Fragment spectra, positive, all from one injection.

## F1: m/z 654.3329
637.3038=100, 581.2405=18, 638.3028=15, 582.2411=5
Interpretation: Neutral losses: NH3 to 637.3038. Tentative formulas, best first: C39H45FN3O5+, score 0.09.

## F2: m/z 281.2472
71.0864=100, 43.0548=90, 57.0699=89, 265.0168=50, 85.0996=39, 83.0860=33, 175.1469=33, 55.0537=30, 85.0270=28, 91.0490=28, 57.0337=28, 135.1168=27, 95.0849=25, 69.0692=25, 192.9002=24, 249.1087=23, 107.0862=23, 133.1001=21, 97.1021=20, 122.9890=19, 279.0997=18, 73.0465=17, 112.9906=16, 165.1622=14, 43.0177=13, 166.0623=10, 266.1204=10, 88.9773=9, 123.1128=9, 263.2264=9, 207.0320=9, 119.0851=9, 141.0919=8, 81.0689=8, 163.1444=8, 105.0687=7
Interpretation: The ion is C18H33O2+.

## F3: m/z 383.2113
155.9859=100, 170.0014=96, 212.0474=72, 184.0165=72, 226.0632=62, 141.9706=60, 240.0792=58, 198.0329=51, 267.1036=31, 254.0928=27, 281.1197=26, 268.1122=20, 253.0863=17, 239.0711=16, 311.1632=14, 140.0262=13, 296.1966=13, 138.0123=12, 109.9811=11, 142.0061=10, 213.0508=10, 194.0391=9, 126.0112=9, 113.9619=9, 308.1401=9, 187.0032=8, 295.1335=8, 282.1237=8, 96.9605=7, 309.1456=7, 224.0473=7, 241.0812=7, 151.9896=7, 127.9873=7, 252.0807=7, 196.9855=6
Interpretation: Tentative formulas, best first: C18H31N4O3S+, score 0.15.

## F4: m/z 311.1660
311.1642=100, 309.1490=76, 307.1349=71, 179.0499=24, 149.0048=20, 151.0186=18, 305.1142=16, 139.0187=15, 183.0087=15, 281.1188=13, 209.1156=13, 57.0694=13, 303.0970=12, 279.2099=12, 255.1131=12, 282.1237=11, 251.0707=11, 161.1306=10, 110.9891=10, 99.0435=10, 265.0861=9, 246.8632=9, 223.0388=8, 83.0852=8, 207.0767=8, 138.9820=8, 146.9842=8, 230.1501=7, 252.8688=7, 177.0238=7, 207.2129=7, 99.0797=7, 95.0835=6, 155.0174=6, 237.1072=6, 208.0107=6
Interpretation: By mass alone: 83.0852 C6H11+, 57.0694 C4H9+.

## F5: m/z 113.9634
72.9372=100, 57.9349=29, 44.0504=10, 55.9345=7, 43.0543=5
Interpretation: Likely inorganic or metal-containing ion.

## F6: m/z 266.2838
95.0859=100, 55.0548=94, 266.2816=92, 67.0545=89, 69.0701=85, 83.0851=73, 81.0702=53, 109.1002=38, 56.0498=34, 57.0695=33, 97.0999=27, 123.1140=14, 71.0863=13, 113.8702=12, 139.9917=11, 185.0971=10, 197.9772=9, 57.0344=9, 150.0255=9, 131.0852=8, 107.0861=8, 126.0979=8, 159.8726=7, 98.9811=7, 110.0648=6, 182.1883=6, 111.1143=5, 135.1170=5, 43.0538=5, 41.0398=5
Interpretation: Tentative formulas, best first: C18H36N+, score 0.85. Under C18H36N+: fragments: 135.1170 C10H15+, 109.1002 C8H13+, 107.0861 C8H11+, 95.0859 C7H11+, 83.0851 C6H11+, 81.0702 C6H9+, 71.0863 C5H11+, 69.0701 C5H9+, 67.0545 C5H7+, 57.0695 C4H9+, 56.0498 C3H6N+, 55.0548 C4H7+, 43.0538 C3H7+.

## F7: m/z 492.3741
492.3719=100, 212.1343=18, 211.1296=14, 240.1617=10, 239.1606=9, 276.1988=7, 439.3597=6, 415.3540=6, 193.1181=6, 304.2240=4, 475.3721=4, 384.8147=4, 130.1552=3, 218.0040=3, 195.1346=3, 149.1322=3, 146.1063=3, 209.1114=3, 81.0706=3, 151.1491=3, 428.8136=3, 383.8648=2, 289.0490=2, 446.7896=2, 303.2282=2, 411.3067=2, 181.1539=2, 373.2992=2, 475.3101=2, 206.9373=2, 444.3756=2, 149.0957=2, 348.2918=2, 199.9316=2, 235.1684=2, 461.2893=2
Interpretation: By mass alone: 149.1322 C11H17+.

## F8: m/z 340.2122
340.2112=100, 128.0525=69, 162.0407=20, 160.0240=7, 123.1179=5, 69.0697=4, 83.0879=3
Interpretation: By mass alone: 162.0407 C6H4N5O+, 69.0697 C5H9+. Tentative formulas, best first: C19H34NS2+, score 0.24.

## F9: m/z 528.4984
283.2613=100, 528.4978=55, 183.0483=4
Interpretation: Ion formula probably C32H66NO4+. Class: Fatty Acyls.
Fragment ions: 528.4978: C32H66NO4+ (precursor); 283.2613: C18H35O2+

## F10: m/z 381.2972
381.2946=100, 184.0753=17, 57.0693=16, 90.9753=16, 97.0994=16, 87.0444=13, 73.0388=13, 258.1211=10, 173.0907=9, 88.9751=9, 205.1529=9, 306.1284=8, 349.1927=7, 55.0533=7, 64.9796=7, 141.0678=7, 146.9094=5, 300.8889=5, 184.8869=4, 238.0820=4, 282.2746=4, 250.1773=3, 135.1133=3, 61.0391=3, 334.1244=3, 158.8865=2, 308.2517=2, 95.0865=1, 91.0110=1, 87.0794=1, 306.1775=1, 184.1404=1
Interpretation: By mass alone: 87.0444 C4H7O2+, 73.0388 C2H5N2O+, 57.0693 C4H9+.

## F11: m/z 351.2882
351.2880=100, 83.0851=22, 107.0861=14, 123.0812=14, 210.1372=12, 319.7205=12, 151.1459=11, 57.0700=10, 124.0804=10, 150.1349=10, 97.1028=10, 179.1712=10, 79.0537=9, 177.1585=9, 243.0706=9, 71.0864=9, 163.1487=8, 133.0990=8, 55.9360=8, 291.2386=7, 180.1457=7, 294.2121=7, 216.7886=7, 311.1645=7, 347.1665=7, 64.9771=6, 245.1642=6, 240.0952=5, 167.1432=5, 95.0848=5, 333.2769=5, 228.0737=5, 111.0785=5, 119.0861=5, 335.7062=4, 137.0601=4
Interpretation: Ion formula probably C22H39O3+.

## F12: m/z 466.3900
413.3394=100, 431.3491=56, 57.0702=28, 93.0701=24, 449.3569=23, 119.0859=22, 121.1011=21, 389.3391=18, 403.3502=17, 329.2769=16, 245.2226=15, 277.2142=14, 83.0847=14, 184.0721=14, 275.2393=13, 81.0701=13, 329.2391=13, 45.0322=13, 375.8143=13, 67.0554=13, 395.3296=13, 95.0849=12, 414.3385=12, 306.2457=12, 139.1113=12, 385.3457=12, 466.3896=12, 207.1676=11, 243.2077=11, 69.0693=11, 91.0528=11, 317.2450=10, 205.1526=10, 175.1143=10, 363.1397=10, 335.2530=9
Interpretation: Ion formula probably C28H52NO4+.
Fragment ions: 466.3896: C28H52NO4+ (precursor); 431.3491: C28H47O3+ (loss of H2O + NH3); 413.3394: C28H45O2+ (loss of 2 H2O + NH3); 395.3296: C28H43O+ (loss of H9NO3); 389.3391: C26H45O2+ (loss of C2H7NO2); 385.3457: C27H45O+ (loss of CH7NO3); 184.0721: C9H12O4+•; 139.1113: C9H15O+; 121.1011: C9H13+; 119.0859: C9H11+; 95.0849: C7H11+; 93.0701: C7H9+; 83.0847: C6H11+; 81.0701: C6H9+; 69.0693: C5H9+; 57.0702: C4H9+

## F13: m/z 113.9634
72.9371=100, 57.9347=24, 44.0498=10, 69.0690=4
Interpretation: Likely inorganic or metal-containing ion.

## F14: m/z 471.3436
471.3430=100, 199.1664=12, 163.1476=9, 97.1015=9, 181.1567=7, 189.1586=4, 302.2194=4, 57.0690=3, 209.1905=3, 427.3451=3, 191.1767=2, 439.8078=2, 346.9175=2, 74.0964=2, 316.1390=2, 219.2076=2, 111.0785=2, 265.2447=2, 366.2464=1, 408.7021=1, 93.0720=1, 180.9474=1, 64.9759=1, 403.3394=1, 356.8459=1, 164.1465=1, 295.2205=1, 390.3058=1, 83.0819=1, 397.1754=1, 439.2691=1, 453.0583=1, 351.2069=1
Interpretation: By mass alone: 163.1476 C12H19+, 97.1015 C7H13+, 74.0964 C4H12N+, 57.0690 C4H9+.

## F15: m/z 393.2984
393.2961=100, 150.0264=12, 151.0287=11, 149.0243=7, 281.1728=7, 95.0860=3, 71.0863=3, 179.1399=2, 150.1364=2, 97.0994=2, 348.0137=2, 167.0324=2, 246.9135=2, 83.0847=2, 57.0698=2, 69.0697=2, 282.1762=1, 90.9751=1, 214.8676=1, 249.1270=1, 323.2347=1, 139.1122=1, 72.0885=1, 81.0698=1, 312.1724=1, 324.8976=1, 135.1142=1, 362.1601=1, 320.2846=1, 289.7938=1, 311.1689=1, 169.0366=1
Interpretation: Ion formula probably C22H42NaO4+.

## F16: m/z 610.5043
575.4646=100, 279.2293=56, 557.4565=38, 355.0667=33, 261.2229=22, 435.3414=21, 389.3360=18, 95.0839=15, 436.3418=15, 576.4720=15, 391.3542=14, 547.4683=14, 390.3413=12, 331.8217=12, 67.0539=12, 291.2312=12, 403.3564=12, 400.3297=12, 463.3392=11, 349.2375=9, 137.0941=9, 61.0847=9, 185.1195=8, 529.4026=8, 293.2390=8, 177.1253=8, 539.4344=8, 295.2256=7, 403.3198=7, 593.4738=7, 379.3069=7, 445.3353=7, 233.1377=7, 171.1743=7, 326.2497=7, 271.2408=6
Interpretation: The ion is C36H68NO6+.

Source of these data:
Source: Homo sapiens
Instrument: 6545 Q-TOF LC/MS
Study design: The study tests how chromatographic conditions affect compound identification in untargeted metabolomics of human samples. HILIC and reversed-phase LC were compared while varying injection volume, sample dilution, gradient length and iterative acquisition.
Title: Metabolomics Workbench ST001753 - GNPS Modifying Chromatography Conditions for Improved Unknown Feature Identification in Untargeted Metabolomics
